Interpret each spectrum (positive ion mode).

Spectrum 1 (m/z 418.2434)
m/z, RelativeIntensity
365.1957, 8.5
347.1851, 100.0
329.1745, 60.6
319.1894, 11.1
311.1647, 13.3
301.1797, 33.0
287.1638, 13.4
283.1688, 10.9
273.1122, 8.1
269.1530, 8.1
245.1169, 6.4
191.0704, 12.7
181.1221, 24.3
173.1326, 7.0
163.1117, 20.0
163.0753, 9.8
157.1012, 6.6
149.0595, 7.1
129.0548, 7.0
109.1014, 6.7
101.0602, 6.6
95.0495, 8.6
Ion formula probably C20H36NO8+. Retention 4.5 min.
Annotated peaks: 365.1957: C20H29O6+ loss of 2 H2O + NH3; 347.1851: C20H27O5+ loss of H9NO3; 329.1745: C20H25O4+ loss of H11NO4; 301.1797: C19H25O3+; 287.1638: C18H23O3+; 191.0704: C11H11O3+; 181.1221: C11H17O2+; 173.1326: C13H17+; 163.1117: C11H15O+; 163.0753: C10H11O2+; 157.1012: C12H13+; 149.0595: C9H9O2+; 129.0548: C6H9O3+; 109.1014: C8H13+; 101.0602: C5H9O2+; 95.0495: C6H7O+

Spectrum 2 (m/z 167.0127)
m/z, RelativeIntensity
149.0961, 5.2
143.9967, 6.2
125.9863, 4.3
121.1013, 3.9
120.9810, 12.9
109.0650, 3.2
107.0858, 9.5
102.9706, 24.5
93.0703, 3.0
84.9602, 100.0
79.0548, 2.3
Likely inorganic or metal-containing ion. Retention 4.5 min.

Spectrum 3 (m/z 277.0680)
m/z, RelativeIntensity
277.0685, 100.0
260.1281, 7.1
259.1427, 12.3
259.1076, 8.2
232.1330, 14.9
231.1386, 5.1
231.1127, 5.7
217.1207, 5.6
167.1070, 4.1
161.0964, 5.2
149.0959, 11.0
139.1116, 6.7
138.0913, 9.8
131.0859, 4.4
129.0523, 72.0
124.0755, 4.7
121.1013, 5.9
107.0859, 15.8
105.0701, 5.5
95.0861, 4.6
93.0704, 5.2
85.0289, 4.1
Ion formula probably C12H14NaO6+. Retention 4.5 min.
Annotated peaks: 277.0685: C12H14NaO6+ precursor; 149.0959: C10H13O+; 131.0859: C10H11+; 129.0523: C4H10NaO3+; 121.1013: C9H13+; 107.0859: C8H11+; 105.0701: C8H9+; 95.0861: C7H11+; 93.0704: C7H9+; 85.0289: C4H5O2+

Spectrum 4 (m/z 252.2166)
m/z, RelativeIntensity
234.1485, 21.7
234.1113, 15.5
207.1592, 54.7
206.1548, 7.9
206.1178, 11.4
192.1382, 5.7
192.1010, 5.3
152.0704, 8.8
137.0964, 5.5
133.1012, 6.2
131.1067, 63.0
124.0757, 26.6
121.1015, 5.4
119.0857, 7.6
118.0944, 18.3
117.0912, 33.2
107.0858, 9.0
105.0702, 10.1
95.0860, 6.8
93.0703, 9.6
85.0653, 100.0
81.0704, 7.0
Likely formula C12H26O4 ([M+NH4]+, ion C12H30NO4+). A better scan would help confirm this. Retention 4.6 min.
Annotated peaks: 207.1592: C10H23O4+ loss of C2H7N; 137.0964: C9H13O+; 133.1012: C10H13+; 131.1067: C7H15O2+; 121.1015: C9H13+; 119.0857: C9H11+; 117.0912: C6H13O2+; 107.0858: C8H11+; 105.0702: C8H9+; 95.0860: C7H11+; 93.0703: C7H9+; 85.0653: C5H9O+; 81.0704: C6H9+

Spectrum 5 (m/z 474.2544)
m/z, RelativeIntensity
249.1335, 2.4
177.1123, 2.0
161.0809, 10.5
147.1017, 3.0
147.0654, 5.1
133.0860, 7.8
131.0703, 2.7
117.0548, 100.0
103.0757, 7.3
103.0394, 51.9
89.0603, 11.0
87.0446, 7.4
[M+NH4]+ of C19H36O12, probably COC(=O)COCCOCCOCCOCCOCCOCCOCCOCC(=O)O. Class: Carboxylic acids and derivatives. Retention 4.6 min.
Annotated peaks: 161.0809: C7H13O4+; 147.0654: C6H11O4+; 133.0860: C6H13O3+; 117.0548: C5H9O3+; 103.0757: C5H11O2+; 103.0394: C4H7O3+; 89.0603: C4H9O2+; 87.0446: C4H7O2+
Possible structures for C19H36O12 [M+NH4]+ (probability): COC(=O)COCCOCCOCCOCCOCCOCCOCCOCC(=O)O 0.72; other 0.28

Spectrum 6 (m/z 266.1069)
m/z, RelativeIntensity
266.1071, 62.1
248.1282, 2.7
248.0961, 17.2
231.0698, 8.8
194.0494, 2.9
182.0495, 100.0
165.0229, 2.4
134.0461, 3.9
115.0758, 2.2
[M+H]+ of C11H15N5OS, probably CSc1nc(NCC=C(C)CO)c2[nH]cnc2n1. Class: Imidazopyrimidines. Retention 4.7 min.
Annotated peaks: 266.1071: C11H16N5OS+ precursor; 248.0961: C11H14N5S+ loss of H2O; 231.0698: C11H11N4S+ loss of H2O + NH3; 182.0495: C6H8N5S+ loss of C5H8O
Possible structures for C11H15N5OS [M+H]+ (probability): CSc1nc(NCC=C(C)CO)c2[nH]cnc2n1 0.80; other 0.20

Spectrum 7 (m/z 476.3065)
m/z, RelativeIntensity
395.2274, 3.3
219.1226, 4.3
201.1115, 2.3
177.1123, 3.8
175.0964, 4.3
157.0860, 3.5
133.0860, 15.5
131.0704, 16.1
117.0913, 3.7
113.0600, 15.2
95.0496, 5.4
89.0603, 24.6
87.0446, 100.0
[M+NH4]+ of C20H42O11; best candidate, uncertain: decaethylene glycol, OCCOCCOCCOCCOCCOCCOCCOCCOCCOCCO. Class: Organooxygen compounds. Retention 4.7 min.
Annotated peaks: 219.1226: C10H19O5+; 175.0964: C8H15O4+; 133.0860: C6H13O3+; 131.0704: C6H11O3+; 113.0600: C6H9O2+; 95.0496: C6H7O+; 89.0603: C4H9O2+; 87.0446: C4H7O2+
Possible structures for C20H42O11 [M+NH4]+ (probability): decaethylene glycol, OCCOCCOCCOCCOCCOCCOCCOCCOCCOCCO 0.56; COC(COCCOCCOCCOCCOCCOCCOCCOCCO)OC 0.03; other 0.41

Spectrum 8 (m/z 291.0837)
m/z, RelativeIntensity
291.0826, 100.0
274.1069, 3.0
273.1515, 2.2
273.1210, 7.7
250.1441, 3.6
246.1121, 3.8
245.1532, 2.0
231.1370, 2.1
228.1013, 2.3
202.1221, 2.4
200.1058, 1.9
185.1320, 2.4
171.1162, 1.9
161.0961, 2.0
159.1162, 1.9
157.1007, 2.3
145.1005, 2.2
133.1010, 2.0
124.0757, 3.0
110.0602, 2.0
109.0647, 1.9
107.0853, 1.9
By mass alone: 133.1010 C10H13+, 124.0757 C7H10NO+, 110.0602 C6H8NO+, 109.0647 C7H9O+, 107.0853 C8H11+. Retention 4.7 min.

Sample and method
Source given for the study: environmental samples
Acquired on: Q Exactive
Preparation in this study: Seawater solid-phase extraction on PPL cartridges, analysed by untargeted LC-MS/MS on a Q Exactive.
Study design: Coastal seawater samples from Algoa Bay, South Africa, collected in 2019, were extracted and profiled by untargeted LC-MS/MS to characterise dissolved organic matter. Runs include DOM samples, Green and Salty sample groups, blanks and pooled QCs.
Extract: PPL solid-phase extraction
Material: coastal sea water DOM
Project: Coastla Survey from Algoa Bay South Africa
